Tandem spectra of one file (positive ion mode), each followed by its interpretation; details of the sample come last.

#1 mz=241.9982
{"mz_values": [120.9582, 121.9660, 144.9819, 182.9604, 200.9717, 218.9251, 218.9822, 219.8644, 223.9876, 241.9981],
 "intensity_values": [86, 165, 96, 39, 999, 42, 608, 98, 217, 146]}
Likely inorganic or metal-containing ion. Confidence 0.80. Elutes at 0.4 min.

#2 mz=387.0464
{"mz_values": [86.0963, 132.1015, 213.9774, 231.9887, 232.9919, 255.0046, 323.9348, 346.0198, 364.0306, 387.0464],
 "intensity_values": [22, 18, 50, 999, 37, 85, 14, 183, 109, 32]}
Candidate ion formulas, none certain: C12H16N2NaO9S+ 0.82. The first would be C12H16N2O9S as [M+Na]+. Assuming C12H16N2NaO9S+: fragments: 346.0198 C10H13NNaO9S+, 255.0046 C7H8N2NaO5S+, 231.9887 C5H7NNaO6S+, 213.9774 C5H5NNaO5S+. Elutes at 0.4 min.

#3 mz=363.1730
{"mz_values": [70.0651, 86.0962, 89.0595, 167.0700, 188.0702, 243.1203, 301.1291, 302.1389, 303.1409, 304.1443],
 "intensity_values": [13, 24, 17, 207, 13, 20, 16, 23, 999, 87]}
Candidate ion formulas, none certain: C13H28N2NaO8+ 0.09. Elutes at 0.6 min.

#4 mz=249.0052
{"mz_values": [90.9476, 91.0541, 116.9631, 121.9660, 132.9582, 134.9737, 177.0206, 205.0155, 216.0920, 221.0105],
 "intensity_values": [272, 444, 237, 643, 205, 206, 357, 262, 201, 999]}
Mass differences fit CO to 221.0105, CO2 to 205.0155, C5H8O4 to 116.9631. Low-mass fragments fit 91.0541 C7H7+. Possible markers: 91.0541 (benzyl or tropylium). Elutes at 0.6 min.

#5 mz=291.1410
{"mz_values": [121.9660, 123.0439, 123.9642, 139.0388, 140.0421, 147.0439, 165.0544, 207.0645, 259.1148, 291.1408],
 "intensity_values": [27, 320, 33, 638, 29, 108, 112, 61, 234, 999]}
Candidate ion formulas, none certain: C11H24NaO7+ 0.17. Mass differences fit CH4O to 259.1148. Low-mass fragments fit 123.0439 C7H7O2+. Elutes at 0.7 min.

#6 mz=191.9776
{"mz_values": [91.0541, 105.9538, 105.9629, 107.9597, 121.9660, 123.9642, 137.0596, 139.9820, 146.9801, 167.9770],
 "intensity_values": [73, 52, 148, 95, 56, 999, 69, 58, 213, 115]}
Likely inorganic or metal-containing ion. Confidence 0.80. Elutes at 0.8 min.

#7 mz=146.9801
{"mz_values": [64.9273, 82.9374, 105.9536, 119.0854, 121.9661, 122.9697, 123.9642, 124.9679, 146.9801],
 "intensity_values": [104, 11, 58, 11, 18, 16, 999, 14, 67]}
Probably not a sample metabolite as such: magnesium adduct ion, MgC2H4N2O2Cl+. Confidence 0.69. Elutes at 1.0 min.

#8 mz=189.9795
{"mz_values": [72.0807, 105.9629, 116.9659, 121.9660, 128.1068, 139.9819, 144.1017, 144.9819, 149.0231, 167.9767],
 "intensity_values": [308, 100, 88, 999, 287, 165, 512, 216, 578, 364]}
No confident match or formula. Elutes at 1.6 min.

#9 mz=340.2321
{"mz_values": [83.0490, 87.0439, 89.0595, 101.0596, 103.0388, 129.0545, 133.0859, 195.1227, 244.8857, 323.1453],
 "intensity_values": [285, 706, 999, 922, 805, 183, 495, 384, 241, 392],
 "annotation": ["C5H7O+", "C4H7O2+", "C4H9O2+", "C5H9O2+", "C4H7O3+", "C6H9O3+", "C6H13O3+", "C8H19O5+", "", ""]}
Likely formula C15H30O7 ([M+NH4]+, ion C15H34NO7+). Confidence 0.81. Elutes at 1.9 min.

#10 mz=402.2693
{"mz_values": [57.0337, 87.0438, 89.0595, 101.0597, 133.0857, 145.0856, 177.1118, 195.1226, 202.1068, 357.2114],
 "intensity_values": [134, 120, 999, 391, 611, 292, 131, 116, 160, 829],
 "annotation": ["C3H5O+", "C4H7O2+", "C4H9O2+", "C5H9O2+", "C6H13O3+", "C7H13O3+", "C8H17O4+", "C8H19O5+", "C9H16NO4+", "C15H33O9+ loss of C2H7N"]}
Likely formula C17H36O9 ([M+NH4]+, ion C17H40NO9+). Confidence 0.87. Elutes at 2.0 min.

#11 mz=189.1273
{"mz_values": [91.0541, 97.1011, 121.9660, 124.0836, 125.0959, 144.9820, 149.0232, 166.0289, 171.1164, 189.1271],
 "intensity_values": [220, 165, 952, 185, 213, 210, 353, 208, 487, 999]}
Ion formula probably C13H17O+. Elutes at 2.2 min.

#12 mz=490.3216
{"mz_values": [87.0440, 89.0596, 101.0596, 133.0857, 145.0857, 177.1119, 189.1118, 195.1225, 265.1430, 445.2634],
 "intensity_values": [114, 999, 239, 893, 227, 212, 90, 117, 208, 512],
 "annotation": ["C4H7O2+", "C4H9O2+", "C5H9O2+", "C6H13O3+", "C7H13O3+", "C8H17O4+", "C9H17O4+", "C8H19O5+", "C15H21O4+", "C19H41O11+ loss of C2H7N"]}
Likely formula C21H44O11 ([M+NH4]+, ion C21H48NO11+). Confidence 0.90. Elutes at 2.7 min.

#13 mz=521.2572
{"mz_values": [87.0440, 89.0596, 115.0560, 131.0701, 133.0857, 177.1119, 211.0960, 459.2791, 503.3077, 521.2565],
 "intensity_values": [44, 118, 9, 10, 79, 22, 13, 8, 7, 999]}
Low-mass fragments fit 133.0857 C6H13O3+, 131.0701 C6H11O3+, 89.0596 C4H9O2+, 87.0440 C4H7O2+. Possible markers: 133.0857 (polyethylene glycol unit), 89.0596 (polyethylene glycol unit). Elutes at 2.9 min.

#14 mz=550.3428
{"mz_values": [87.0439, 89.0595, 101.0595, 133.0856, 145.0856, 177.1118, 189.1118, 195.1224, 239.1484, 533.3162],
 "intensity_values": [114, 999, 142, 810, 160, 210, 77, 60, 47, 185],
 "annotation": ["C4H7O2+", "C4H9O2+", "C5H9O2+", "C6H13O3+", "C7H13O3+", "C8H17O4+", "C9H17O4+", "C8H19O5+", "C10H23O6+", "C23H49O13+ loss of NH3"]}
[M+NH4]+ of C23H48O13; a weak lead is OCCOCCOCCOCC(COCCOCCO)(COCCOCCO)COCCOCCO or something close to it. Confidence 0.51. Elutes at 3.0 min.

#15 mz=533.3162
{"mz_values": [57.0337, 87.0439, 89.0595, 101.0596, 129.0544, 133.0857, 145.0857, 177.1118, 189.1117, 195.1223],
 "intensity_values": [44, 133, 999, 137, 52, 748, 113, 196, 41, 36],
 "annotation": ["C3H5O+", "C4H7O2+", "C4H9O2+", "C5H9O2+", "C6H9O3+", "C6H13O3+", "C7H13O3+", "C8H17O4+", "C9H17O4+", ""]}
[M+H]+ of C23H48O13; a weak lead is OCCOCCOCCOCC(COCCOCCO)(COCCOCCO)COCCOCCO or something close to it. Confidence 0.50. Elutes at 3.0 min.

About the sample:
Source given for the study: built environment
Instrument: Q Exactive
Sample metadata: method: C18 positive ESI Q Exactive Plus; setting: teaching building; surface location: building_door_handle; extract: 50% ethanol; material: metal surface swab
Study: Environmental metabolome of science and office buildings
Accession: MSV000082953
